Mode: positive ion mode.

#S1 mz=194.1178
m/z=58.066; rel=30.8; annotation=C3H8N+
m/z=82.934; rel=8.5
m/z=135.044; rel=93.0; annotation=C8H7O2+ (loss of C3H9N)
m/z=141.970; rel=22.5
m/z=142.978; rel=11.5
m/z=149.060; rel=8.1; annotation=C9H9O2+ (loss of C2H7N)
m/z=170.973; rel=32.8
m/z=194.117; rel=100.0; annotation=precursor
Ion formula C11H16NO2+; adduct and structure open. A better scan would help confirm this. Confidence 0.95. tR 108 s.

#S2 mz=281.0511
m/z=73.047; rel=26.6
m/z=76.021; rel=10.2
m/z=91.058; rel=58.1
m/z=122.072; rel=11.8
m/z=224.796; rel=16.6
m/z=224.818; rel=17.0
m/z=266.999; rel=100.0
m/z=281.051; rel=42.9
Reads as siloxane background ion. Confidence 0.95. tR 113 s.

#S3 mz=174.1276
m/z=53.921; rel=2.4
m/z=57.034; rel=8.0
m/z=118.065; rel=8.8; annotation=C8H8N+ (loss of C4H8)
m/z=132.081; rel=23.0; annotation=C9H10N+ (loss of C3H6)
m/z=137.042; rel=5.8
m/z=144.081; rel=2.9; annotation=C10H10N+ (loss of C2H6)
m/z=146.060; rel=3.3
m/z=146.081; rel=3.6
m/z=158.096; rel=3.7; annotation=C11H12N+ (loss of CH4)
m/z=159.104; rel=7.6; annotation=C11H13N+•
m/z=174.128; rel=100.0; annotation=precursor
Likely 2,2,4-Trimethyl-1,2-dihydroquinoline, CC1=CC(C)(C)Nc2ccccc21 (C12H15N, [M+H]+). Confidence 0.75. tR 116 s.
Structure candidates for C12H15N [M+H]+, most likely first: 2,2,4-Trimethyl-1,2-dihydroquinoline, CC1=CC(C)(C)Nc2ccccc21 0.75; something else 0.25

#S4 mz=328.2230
m/z=53.894; rel=4.3
m/z=70.066; rel=100.0; annotation=C4H8N+
m/z=72.081; rel=19.5; annotation=C4H10N+
m/z=86.097; rel=5.8; annotation=C5H12N+
m/z=100.132; rel=4.4
m/z=124.945; rel=3.9
m/z=164.839; rel=4.2
m/z=169.133; rel=10.6; annotation=C9H17N2O+
m/z=183.149; rel=6.9; annotation=C10H19N2O+
m/z=224.795; rel=5.8
m/z=224.817; rel=8.1
m/z=229.155; rel=62.6; annotation=C11H21N2O3+ (loss of C5H9NO)
m/z=318.709; rel=4.3
Tentatively Diprotin B, CC(C)CC(NC(=O)C1CCCN1C(=O)C(N)C(C)C)C(=O)O or a related isomer (C16H29N3O4, [M+H]+). Likely class: Carboxylic acids and derivatives. Confidence 0.52. tR 117 s.
Structure candidates for C16H29N3O4 [M+H]+, most likely first: Diprotin B, CC(C)CC(NC(=O)C1CCCN1C(=O)C(N)C(C)C)C(=O)O 0.30; CCC(C)C(NC(=O)C1CCCN1C(=O)C(N)C(C)C)C(=O)O 0.11; something else 0.59

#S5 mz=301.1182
m/z=121.065; rel=5.2; annotation=C8H9O+
m/z=136.076; rel=11.2; annotation=C8H10NO+
m/z=152.147; rel=2.1
m/z=185.071; rel=8.9; annotation=C11H9N2O+
m/z=211.086; rel=33.6; annotation=C13H11N2O+ (loss of C3H6O3)
m/z=213.065; rel=5.6; annotation=C12H9N2O2+ (loss of C4H8O2)
m/z=235.086; rel=3.9
m/z=239.081; rel=35.4; annotation=C14H11N2O2+ (loss of C2H6O2)
m/z=247.087; rel=7.3; annotation=C16H11N2O+ (loss of 3 H2O)
m/z=265.096; rel=6.7
m/z=283.108; rel=100.0; annotation=C16H15N2O3+ (loss of H2O)
m/z=301.118; rel=3.9; annotation=precursor
Tentatively 3,4,5-trihydroxy-1-(9H-pyrido[3,4-b]indol-1-yl)pentan-1-one, O=C(CC(O)C(O)CO)c1nccc2c1[nH]c1ccccc12 (C16H16N2O4, [M+H]+). Confidence 0.64. tR 118 s.
Structure candidates for C16H16N2O4 [M+H]+, most likely first: 3,4,5-trihydroxy-1-(9H-pyrido[3,4-b]indol-1-yl)pentan-1-one, O=C(CC(O)C(O)CO)c1nccc2c1[nH]c1ccccc12 0.64; 3,4,5-trihydroxy-2-(9H-pyrido[3,4-b]indol-1-yl)pentanal, O=CC(c1nccc2c1[nH]c1ccccc12)C(O)C(O)CO 0.03; something else 0.33

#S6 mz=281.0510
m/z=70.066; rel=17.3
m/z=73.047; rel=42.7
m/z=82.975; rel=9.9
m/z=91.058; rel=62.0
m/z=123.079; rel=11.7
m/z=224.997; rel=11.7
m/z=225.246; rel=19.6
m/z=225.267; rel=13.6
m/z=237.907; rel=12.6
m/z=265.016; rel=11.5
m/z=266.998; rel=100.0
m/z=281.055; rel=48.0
Reads as siloxane background ion. Confidence 0.95. tR 118 s.

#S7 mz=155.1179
m/z=51.941; rel=7.7
m/z=69.071; rel=78.0; annotation=C5H9+ (loss of C3H6N2O)
m/z=72.045; rel=6.3; annotation=C3H6NO+ (loss of C5H9N)
m/z=72.938; rel=35.8
m/z=81.034; rel=6.2; annotation=C5H5O+ (loss of C3H10N2)
m/z=86.097; rel=25.2; annotation=C5H12N+ (loss of C3H3NO)
m/z=87.056; rel=53.9; annotation=C3H7N2O+ (loss of C5H8)
m/z=90.948; rel=11.6
m/z=96.081; rel=6.6; annotation=C6H10N+ (loss of C2H5NO)
m/z=99.056; rel=100.0; annotation=C4H7N2O+ (loss of C4H8)
m/z=110.096; rel=6.2; annotation=C7H12N+ (loss of CH3NO)
m/z=113.964; rel=32.8
m/z=126.079; rel=6.9
m/z=127.123; rel=36.8; annotation=C7H15N2+ (loss of CO)
m/z=131.974; rel=30.2
m/z=137.060; rel=9.0
m/z=149.961; rel=7.6
m/z=155.118; rel=84.1; annotation=precursor
Ion C8H15N2O+, likely [M+H]+ of C8H14N2O; structure open. Confidence 0.72. tR 118 s.

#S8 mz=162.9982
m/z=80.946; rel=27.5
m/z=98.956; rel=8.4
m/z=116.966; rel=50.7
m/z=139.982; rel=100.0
Reads as inorganic or metal-containing ion. Confidence 0.80. tR 118 s.

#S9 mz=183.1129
m/z=57.071; rel=3.3
m/z=69.070; rel=86.7; annotation=C5H9+
m/z=72.045; rel=2.5
m/z=74.097; rel=6.1; annotation=C4H12N+
m/z=84.081; rel=4.7; annotation=C5H10N+ (loss of C4H5NO2)
m/z=86.097; rel=24.5; annotation=C5H12N+ (loss of C4H3NO2)
m/z=87.056; rel=84.0; annotation=C3H7N2O+ (loss of C6H8O)
m/z=96.081; rel=7.7; annotation=C6H10N+ (loss of C3H5NO2)
m/z=98.097; rel=7.6; annotation=C6H12N+ (loss of C3H3NO2)
m/z=99.056; rel=96.8; annotation=C4H7N2O+ (loss of C5H8O)
m/z=100.112; rel=2.5
m/z=110.097; rel=6.6; annotation=C7H12N+ (loss of C2H3NO2)
m/z=113.964; rel=2.5
m/z=127.050; rel=2.4
m/z=127.123; rel=72.9; annotation=C7H15N2+ (loss of C2O2)
m/z=138.091; rel=4.4; annotation=C8H12NO+ (loss of CH3NO)
m/z=155.118; rel=100.0; annotation=C8H15N2O+ (loss of CO)
m/z=183.113; rel=15.5; annotation=precursor
Tentative composition C9H15N2O2+. Confidence 0.76. tR 119 s.
Structure candidates for C9H14N2O2 [M+H]+, most likely first: Cyclo-(dehydroAla-Ile), C=C1NC(=O)C(C(C)CC)NC1=O 0.08; Cyclo(dehydroala-Leu), C=C1NC(=O)C(CC(C)C)NC1=O 0.05; something else 0.87

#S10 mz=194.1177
m/z=58.066; rel=32.6; annotation=C3H8N+
m/z=60.895; rel=4.7
m/z=78.886; rel=4.8
m/z=82.934; rel=6.9
m/z=107.049; rel=7.3; annotation=C7H7O+ (loss of C4H9NO)
m/z=112.083; rel=5.5
m/z=118.955; rel=5.4
m/z=135.044; rel=92.2; annotation=C8H7O2+ (loss of C3H9N)
m/z=141.971; rel=27.6
m/z=142.978; rel=17.3
m/z=149.060; rel=8.5; annotation=C9H9O2+ (loss of C2H7N)
m/z=170.973; rel=30.9
m/z=194.117; rel=100.0; annotation=precursor
Ion formula C11H16NO2+; adduct and structure open. A better scan would help confirm this. Confidence 0.97. tR 122 s.

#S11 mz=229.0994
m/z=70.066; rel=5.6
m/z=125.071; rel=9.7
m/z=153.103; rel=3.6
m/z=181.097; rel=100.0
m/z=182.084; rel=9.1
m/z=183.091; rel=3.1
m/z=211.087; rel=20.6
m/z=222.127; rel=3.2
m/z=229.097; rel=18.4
Ion C13H13N2O2+, likely [M+H]+ of C13H12N2O2; structure open. tR 122 s.

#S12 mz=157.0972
m/z=53.940; rel=2.1
m/z=61.040; rel=2.1
m/z=69.070; rel=3.9
m/z=70.066; rel=2.4
m/z=73.040; rel=11.2; annotation=C2H5N2O+ (loss of C5H8O)
m/z=86.097; rel=100.0; annotation=C5H12N+ (loss of C2HNO2)
m/z=87.100; rel=4.5
m/z=97.008; rel=11.5
m/z=106.992; rel=6.0
m/z=114.042; rel=2.9
m/z=125.003; rel=28.5
m/z=129.102; rel=71.7; annotation=C6H13N2O+ (loss of CO)
m/z=157.097; rel=22.7; annotation=precursor
Ion C7H13N2O2+, likely [M+H]+ of C7H12N2O2; structure open. Confidence 0.72. tR 124 s.
Structure candidates, most likely first: 5-isobutylhydantoin, CC(C)CC1NC(=O)NC1=O as [M+H]+ 0.14; 5-butan-2-ylimidazolidine-2,4-dione, CCC(C)C1NC(=O)NC1=O as [M+H]+ 0.05; CC(C)CC(NC(N)=O)C(=O)O as [M+H-H2O]+ 0.04; something else 0.77

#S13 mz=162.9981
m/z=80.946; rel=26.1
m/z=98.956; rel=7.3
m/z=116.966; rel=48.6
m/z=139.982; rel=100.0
Reads as inorganic or metal-containing ion. Confidence 0.80. tR 124 s.

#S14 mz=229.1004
m/z=70.066; rel=5.4; annotation=C4H8N+
m/z=109.076; rel=3.6
m/z=121.065; rel=4.0; annotation=C8H9O+
m/z=125.071; rel=10.1; annotation=C6H9N2O+
m/z=153.102; rel=3.5
m/z=181.097; rel=100.0; annotation=C9H13N2O2+ (loss of CH4S)
m/z=211.085; rel=2.0
m/z=211.144; rel=2.9
m/z=220.973; rel=4.1
m/z=229.098; rel=4.5; annotation=precursor
Ion formula C10H17N2O2S+; adduct and structure open. A better scan would help confirm this. Confidence 0.98. tR 128 s.

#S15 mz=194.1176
m/z=54.936; rel=4.9
m/z=58.066; rel=19.8; annotation=C3H8N+
m/z=82.933; rel=8.1
m/z=113.964; rel=8.1
m/z=121.065; rel=48.8; annotation=C8H9O+ (loss of C3H7NO)
m/z=135.044; rel=51.7; annotation=C8H7O2+ (loss of C3H9N)
m/z=141.970; rel=24.2
m/z=142.977; rel=8.6
m/z=149.059; rel=8.4; annotation=C9H9O2+ (loss of C2H7N)
m/z=170.973; rel=31.5
m/z=194.117; rel=100.0; annotation=precursor
Ion C11H16NO2+, likely [M+H]+ of C11H15NO2; structure open. Confidence 0.73. tR 129 s.

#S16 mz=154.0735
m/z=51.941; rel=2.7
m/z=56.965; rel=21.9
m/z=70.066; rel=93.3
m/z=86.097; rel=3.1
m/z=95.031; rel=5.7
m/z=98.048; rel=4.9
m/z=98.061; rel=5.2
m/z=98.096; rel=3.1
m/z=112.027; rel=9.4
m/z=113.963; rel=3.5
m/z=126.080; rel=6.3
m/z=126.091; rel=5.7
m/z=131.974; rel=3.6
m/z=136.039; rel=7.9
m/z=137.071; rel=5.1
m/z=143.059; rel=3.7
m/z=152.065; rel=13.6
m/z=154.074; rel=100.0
Losses from the precursor: C3H6 to 112.027. By mass alone: 137.071 C7H9N2O+, 98.061 C5H8NO+. tR 129 s.

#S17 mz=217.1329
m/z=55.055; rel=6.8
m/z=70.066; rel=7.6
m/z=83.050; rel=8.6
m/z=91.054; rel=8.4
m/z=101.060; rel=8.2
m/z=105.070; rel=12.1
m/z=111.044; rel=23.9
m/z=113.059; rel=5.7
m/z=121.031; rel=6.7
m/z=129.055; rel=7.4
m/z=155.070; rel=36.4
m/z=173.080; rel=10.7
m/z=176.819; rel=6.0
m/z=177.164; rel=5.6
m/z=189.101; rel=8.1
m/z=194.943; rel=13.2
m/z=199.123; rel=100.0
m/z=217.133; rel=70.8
Losses from the precursor: H2O to 199.123. By mass alone: 105.070 C8H9+, 91.054 C7H7+, 83.050 C5H7O+, 70.066 C4H8N+, 55.055 C4H7+. tR 136 s.

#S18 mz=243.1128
m/z=70.066; rel=12.4; annotation=C4H8N+
m/z=118.065; rel=2.0
m/z=195.092; rel=100.0; annotation=C13H11N2+ (loss of CH4O2)
m/z=207.091; rel=3.5
m/z=215.118; rel=20.6; annotation=C13H15N2O+ (loss of CO)
m/z=225.102; rel=15.2; annotation=C14H13N2O+ (loss of H2O)
m/z=243.113; rel=21.6; annotation=precursor
Tentatively Fusarindole C, OCCC(O)c1nccc2c1[nH]c1ccccc12 (C14H14N2O2, [M+H]+). Confidence 0.68. tR 136 s.
Structure candidates for C14H14N2O2 [M+H]+, most likely first: Fusarindole C, OCCC(O)c1nccc2c1[nH]c1ccccc12 0.68; something else 0.32

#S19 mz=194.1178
m/z=55.064; rel=5.1
m/z=58.066; rel=28.9; annotation=C3H8N+
m/z=82.934; rel=11.3
m/z=104.997; rel=5.3
m/z=105.070; rel=8.9; annotation=C8H9+ (loss of C3H7NO2)
m/z=121.065; rel=9.1; annotation=C8H9O+ (loss of C3H7NO)
m/z=135.044; rel=73.4; annotation=C8H7O2+ (loss of C3H9N)
m/z=141.970; rel=33.4
m/z=142.979; rel=12.7
m/z=147.957; rel=8.4
m/z=149.059; rel=9.9; annotation=C9H9O2+ (loss of C2H7N)
m/z=170.973; rel=34.7
m/z=194.117; rel=100.0; annotation=precursor
Ion C11H16NO2+, likely [M+H]+ of C11H15NO2; structure open. A better scan would help confirm this. Confidence 0.79. tR 136 s.
Structure candidates for C11H15NO2 [M+H]+, most likely first: 2-hydroxy-N-(2-phenylethyl)propanamide, CC(O)C(=O)NCCc1ccccc1 0.13; something else 0.87

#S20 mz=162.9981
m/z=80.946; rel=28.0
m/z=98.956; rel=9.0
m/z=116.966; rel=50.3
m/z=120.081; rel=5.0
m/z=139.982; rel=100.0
Reads as inorganic or metal-containing ion. Confidence 0.80. tR 136 s.

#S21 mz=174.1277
m/z=57.034; rel=5.6
m/z=106.065; rel=3.1; annotation=C7H8N+ (loss of C5H8)
m/z=117.058; rel=3.0; annotation=C8H7N+•
m/z=118.065; rel=12.2; annotation=C8H8N+ (loss of C4H8)
m/z=132.081; rel=25.1; annotation=C9H10N+ (loss of C3H6)
m/z=145.088; rel=5.8; annotation=C10H11N+•
m/z=146.060; rel=3.2
m/z=146.081; rel=2.5
m/z=151.938; rel=3.1
m/z=158.098; rel=2.4
m/z=159.104; rel=7.3; annotation=C11H13N+•
m/z=174.128; rel=100.0; annotation=precursor
Likely 2,2,4-Trimethyl-1,2-dihydroquinoline, CC1=CC(C)(C)Nc2ccccc21 (C12H15N, [M+H]+). Confidence 0.76. tR 136 s.
Structure candidates for C12H15N [M+H]+, most likely first: 2,2,4-Trimethyl-1,2-dihydroquinoline, CC1=CC(C)(C)Nc2ccccc21 0.76; something else 0.24

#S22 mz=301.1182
m/z=185.071; rel=11.1; annotation=C11H9N2O+
m/z=211.086; rel=25.1; annotation=C13H11N2O+ (loss of C3H6O3)
m/z=213.066; rel=5.4; annotation=C12H9N2O2+ (loss of C4H8O2)
m/z=219.092; rel=2.0
m/z=220.744; rel=8.8
m/z=235.086; rel=6.7; annotation=C15H11N2O+ (loss of CH6O3)
m/z=239.081; rel=20.9; annotation=C14H11N2O2+ (loss of C2H6O2)
m/z=247.086; rel=12.9; annotation=C16H11N2O+ (loss of 3 H2O)
m/z=265.097; rel=8.7; annotation=C16H13N2O2+ (loss of 2 H2O)
m/z=283.108; rel=100.0; annotation=C16H15N2O3+ (loss of H2O)
m/z=301.119; rel=6.6; annotation=precursor
Tentatively 3,4,5-trihydroxy-1-(9H-pyrido[3,4-b]indol-1-yl)pentan-1-one, O=C(CC(O)C(O)CO)c1nccc2c1[nH]c1ccccc12 (C16H16N2O4, [M+H]+). Confidence 0.64. tR 137 s.
Structure candidates for C16H16N2O4 [M+H]+, most likely first: 3,4,5-trihydroxy-1-(9H-pyrido[3,4-b]indol-1-yl)pentan-1-one, O=C(CC(O)C(O)CO)c1nccc2c1[nH]c1ccccc12 0.64; 3,4,5-trihydroxy-2-(9H-pyrido[3,4-b]indol-1-yl)pentanal, O=CC(c1nccc2c1[nH]c1ccccc12)C(O)C(O)CO 0.03; something else 0.33

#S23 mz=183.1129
m/z=69.070; rel=7.5; annotation=C5H9+
m/z=70.066; rel=26.5; annotation=C4H8N+
m/z=74.097; rel=32.6; annotation=C4H12N+
m/z=83.049; rel=10.3; annotation=C5H7O+
m/z=86.097; rel=26.2; annotation=C5H12N+ (loss of C4H3NO2)
m/z=98.097; rel=7.8; annotation=C6H12N+ (loss of C3H3NO2)
m/z=99.056; rel=12.8; annotation=C4H7N2O+ (loss of C5H8O)
m/z=101.071; rel=8.0; annotation=C4H9N2O+ (loss of C5H6O)
m/z=113.964; rel=19.3
m/z=127.087; rel=23.3; annotation=C6H11N2O+ (loss of C3H4O)
m/z=127.123; rel=46.0; annotation=C7H15N2+ (loss of C2O2)
m/z=131.974; rel=21.0
m/z=138.091; rel=9.7; annotation=C8H12NO+ (loss of CH3NO)
m/z=138.128; rel=25.2
m/z=155.118; rel=100.0; annotation=C8H15N2O+ (loss of CO)
m/z=155.154; rel=7.8
m/z=155.975; rel=15.7
m/z=183.112; rel=96.1; annotation=precursor
Tentative composition C9H15N2O2+. May be an in-source fragment. Confidence 0.59. tR 137 s.

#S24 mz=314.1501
m/z=74.097; rel=6.9; annotation=C4H12N+
m/z=92.940; rel=6.3
m/z=109.953; rel=5.2
m/z=169.895; rel=5.3
m/z=223.062; rel=16.7
m/z=237.103; rel=63.1; annotation=C15H13N2O+ (loss of C2H7NO2)
m/z=265.097; rel=100.0; annotation=C16H13N2O2+ (loss of CH7NO)
m/z=279.113; rel=31.2; annotation=C17H15N2O2+ (loss of H2O + NH3)
m/z=282.123; rel=13.5
m/z=296.138; rel=6.4
m/z=314.146; rel=5.5
Tentative composition C17H20N3O3+. Confidence 0.73. tR 137 s.

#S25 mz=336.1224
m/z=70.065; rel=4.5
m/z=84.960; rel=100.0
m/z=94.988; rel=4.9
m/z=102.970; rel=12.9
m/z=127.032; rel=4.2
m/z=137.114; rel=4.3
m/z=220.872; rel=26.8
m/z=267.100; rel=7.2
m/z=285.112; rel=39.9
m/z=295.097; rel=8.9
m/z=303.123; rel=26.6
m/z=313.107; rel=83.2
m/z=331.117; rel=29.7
Likely calcium adduct ion: CaC14H22N3O4+. Confidence 0.66. tR 138 s.

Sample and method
Organism: Escherichia coli
Acquired on: Q Exactive HF
Preparation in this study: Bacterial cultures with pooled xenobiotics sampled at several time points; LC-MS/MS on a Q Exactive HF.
Method: Q Exactive HF
Time: time point 5
Data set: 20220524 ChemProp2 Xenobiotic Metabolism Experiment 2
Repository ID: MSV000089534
